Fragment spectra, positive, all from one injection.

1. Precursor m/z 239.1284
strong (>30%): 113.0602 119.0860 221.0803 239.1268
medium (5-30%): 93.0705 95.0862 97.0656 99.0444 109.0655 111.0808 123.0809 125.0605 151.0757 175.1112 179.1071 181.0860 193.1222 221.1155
Neutral losses: C2H4O2 to 179.1071, C6H10O4 to 93.0705. Ion C13H19O4+, likely [M+H]+ of C13H18O4; structure open. Estimated probability 0.84. Elutes at 9.7 min.

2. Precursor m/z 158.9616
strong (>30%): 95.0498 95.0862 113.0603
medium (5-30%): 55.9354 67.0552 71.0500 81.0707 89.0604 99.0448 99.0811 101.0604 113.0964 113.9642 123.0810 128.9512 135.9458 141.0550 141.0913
Neutral losses: CH2O to 128.9512. Elutes at 9.7 min.

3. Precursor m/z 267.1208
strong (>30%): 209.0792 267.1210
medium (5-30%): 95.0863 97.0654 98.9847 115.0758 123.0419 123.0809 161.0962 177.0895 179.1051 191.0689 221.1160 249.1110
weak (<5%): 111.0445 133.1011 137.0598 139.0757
Neutral losses: H2O to 249.1110, CH2O2 to 221.1160. Tentative composition C12H20NaO5+. Estimated probability 0.82. Elutes at 9.7 min.

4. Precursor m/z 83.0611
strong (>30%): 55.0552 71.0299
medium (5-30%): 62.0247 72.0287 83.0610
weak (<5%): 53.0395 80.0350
Ion C4H7N2+, likely [M+H]+ of C4H6N2; structure open. Elutes at 9.7 min.

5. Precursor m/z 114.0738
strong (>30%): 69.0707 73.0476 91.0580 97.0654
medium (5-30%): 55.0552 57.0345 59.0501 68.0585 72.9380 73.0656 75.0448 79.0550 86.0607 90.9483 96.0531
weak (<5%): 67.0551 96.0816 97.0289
Unknown. Elutes at 9.7 min.

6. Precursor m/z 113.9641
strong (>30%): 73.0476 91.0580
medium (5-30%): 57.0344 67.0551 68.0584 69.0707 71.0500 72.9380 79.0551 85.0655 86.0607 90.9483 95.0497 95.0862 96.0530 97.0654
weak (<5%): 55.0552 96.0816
Unassigned. Elutes at 9.8 min.

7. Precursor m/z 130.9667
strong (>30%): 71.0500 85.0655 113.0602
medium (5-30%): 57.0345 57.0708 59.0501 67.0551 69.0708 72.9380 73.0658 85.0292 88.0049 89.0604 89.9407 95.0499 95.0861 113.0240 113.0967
Unassigned. Elutes at 9.8 min.

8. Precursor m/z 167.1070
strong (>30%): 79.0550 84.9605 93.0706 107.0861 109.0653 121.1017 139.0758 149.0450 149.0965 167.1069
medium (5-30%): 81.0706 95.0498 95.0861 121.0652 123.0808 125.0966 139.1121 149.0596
Neutral losses: H2O to 149.0965, C2H4 to 139.0758, CH2O2 to 121.1017, C2H4O2 to 107.0861. Ion C10H15O2+, likely [M+H]+ of C10H14O2; structure open. Estimated probability 0.75. Elutes at 9.8 min.

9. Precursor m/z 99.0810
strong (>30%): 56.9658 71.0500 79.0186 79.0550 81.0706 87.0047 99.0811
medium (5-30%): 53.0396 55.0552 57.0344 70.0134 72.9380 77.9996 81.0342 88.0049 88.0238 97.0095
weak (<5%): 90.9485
Neutral losses: H2O to 81.0706, C2H4 to 71.0500, C3H6 to 57.0344. The ion is C6H11O+. Elutes at 9.8 min.

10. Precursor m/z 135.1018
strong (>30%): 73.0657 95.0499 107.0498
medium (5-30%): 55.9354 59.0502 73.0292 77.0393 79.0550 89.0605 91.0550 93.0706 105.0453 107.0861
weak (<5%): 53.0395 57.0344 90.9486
Neutral losses: C2H6O to 89.0605. Ion C6H15O3+, likely [M+H]+ of C6H14O3; structure open. Elutes at 9.8 min.

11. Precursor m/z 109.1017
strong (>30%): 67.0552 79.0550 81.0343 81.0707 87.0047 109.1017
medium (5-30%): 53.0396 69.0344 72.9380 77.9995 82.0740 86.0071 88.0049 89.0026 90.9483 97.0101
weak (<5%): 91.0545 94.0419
Neutral losses: C2H4 to 81.0707, C3H6 to 67.0552. The ion is C8H13+. Estimated probability 0.97. Elutes at 9.8 min.

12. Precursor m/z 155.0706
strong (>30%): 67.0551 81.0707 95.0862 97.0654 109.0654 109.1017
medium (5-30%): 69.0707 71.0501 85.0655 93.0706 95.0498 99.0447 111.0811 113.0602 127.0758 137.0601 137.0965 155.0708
Neutral losses: C2H2O to 113.0602, CH2O2 to 109.0654, C2H4O2 to 95.0498, C2H2O3 to 81.0707. Ion C8H11O3+, likely [M+H]+ of C8H10O3; structure open. Estimated probability 0.75. Elutes at 9.8 min.

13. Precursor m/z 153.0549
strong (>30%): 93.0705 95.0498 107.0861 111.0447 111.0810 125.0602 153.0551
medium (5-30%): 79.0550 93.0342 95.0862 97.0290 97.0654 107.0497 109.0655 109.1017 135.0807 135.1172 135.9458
Neutral losses: CO to 125.0602, C2H2O to 111.0447, CH2O2 to 107.0497, C2H2O3 to 79.0550. The ion is C8H9O3+. Estimated probability 1.00. Elutes at 9.8 min.

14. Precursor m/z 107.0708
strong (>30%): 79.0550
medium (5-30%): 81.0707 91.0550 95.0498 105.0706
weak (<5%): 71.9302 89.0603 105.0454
The ion is C4H11O3+. A better scan would help confirm this. Some main peaks are unassigned, so the spectrum may be mixed. Elutes at 9.8 min.

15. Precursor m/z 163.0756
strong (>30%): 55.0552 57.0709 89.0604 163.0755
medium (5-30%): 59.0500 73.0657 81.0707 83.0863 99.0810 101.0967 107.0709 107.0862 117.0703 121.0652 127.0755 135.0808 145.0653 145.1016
Neutral losses: H2O to 145.0653, C2H2O to 121.0652, CH2O2 to 117.0703. The ion is C10H11O2+. Elutes at 9.8 min.

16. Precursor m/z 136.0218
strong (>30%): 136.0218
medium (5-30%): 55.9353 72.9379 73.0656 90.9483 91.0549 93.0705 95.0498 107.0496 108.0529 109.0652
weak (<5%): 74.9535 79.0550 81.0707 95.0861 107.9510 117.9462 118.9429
Tentative composition C7H6NS+. This spectrum alone may not be enough to confirm it. Elutes at 9.9 min.

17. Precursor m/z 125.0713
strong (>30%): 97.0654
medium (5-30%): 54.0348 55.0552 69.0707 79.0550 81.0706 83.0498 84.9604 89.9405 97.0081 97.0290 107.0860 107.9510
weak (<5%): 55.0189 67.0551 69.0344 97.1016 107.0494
Ion C6H9N2O+, likely [M+H]+ of C6H8N2O; structure open. Elutes at 9.9 min.

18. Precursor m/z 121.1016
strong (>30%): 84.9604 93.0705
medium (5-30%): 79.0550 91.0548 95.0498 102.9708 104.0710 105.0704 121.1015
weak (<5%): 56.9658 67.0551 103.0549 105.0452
Neutral losses: C2H4 to 93.0705. The ion is C9H13+. Another ion of the same compound would help confirm this. Some main peaks are unassigned, so the spectrum may be mixed. Elutes at 9.9 min.

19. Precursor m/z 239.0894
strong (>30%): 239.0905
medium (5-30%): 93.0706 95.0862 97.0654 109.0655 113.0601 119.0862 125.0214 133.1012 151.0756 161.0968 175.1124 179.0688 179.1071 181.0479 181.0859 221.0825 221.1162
Neutral losses: C2H4O2 to 179.0688. Tentative composition C10H16NaO5+. Estimated probability 0.84. Elutes at 9.9 min.

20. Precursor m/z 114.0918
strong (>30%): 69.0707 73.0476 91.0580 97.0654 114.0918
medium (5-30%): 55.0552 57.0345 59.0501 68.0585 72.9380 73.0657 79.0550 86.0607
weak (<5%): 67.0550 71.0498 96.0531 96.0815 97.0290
Neutral losses: NH3 to 97.0654, CH3NO to 69.0707. The ion is C6H12NO+. Elutes at 9.9 min.

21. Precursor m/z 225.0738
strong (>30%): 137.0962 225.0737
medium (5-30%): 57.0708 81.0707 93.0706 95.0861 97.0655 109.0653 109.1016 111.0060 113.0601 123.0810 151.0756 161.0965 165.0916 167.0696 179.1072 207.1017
Tentative composition C9H14NaO5+. Estimated probability 0.54. Elutes at 9.9 min.

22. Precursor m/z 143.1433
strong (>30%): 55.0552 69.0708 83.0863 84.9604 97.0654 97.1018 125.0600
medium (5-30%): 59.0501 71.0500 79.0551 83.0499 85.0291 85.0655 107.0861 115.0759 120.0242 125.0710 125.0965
Neutral losses: C2H6O to 97.1018. Ion C9H19O+, likely [M+H]+ of C9H18O; structure open. Some main peaks are unassigned, so the spectrum may be mixed. Elutes at 9.9 min.

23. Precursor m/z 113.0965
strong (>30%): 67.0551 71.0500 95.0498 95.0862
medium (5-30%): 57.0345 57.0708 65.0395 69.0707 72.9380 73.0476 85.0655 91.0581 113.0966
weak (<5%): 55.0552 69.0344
Neutral losses: H2O to 95.0862, C2H4 to 85.0655, C3H6 to 71.0500, C2H6O to 67.0551. Ion C7H13O+, likely [M+H]+ of C7H12O; structure open. Estimated probability 0.77. Elutes at 9.9 min.
Ranked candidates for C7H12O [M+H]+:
4-Heptenal, CCC=CCCC=O 8%
1-Hepten-3-one, C=CC(=O)CCCC 4%
3-ethylpenta-1,4-dien-3-ol, C=CC(O)(C=C)CC 4%
1,6-Heptadien-4-ol, C=CCC(O)CC=C 3%
none of these 81%

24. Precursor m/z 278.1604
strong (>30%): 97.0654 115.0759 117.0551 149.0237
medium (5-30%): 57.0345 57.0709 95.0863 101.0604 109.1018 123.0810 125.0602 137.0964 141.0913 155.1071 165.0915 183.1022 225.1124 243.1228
Ion C12H24NO6+, likely [M+NH4]+ of C12H20O6; structure open. Estimated probability 0.77. Elutes at 9.9 min.

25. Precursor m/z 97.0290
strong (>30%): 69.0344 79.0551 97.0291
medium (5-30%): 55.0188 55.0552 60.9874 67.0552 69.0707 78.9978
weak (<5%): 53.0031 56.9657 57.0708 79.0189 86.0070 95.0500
Neutral losses: CO to 69.0344, C2H2O to 55.0188. The ion is C5H5O2+. A better scan would help confirm this. Elutes at 9.9 min.

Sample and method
Source given for the study: C57BL/6
Instrument: Q-Exactive
Study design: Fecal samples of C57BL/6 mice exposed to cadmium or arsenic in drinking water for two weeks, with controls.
Method: nanoLC Q-Exactive positive DDA
Project: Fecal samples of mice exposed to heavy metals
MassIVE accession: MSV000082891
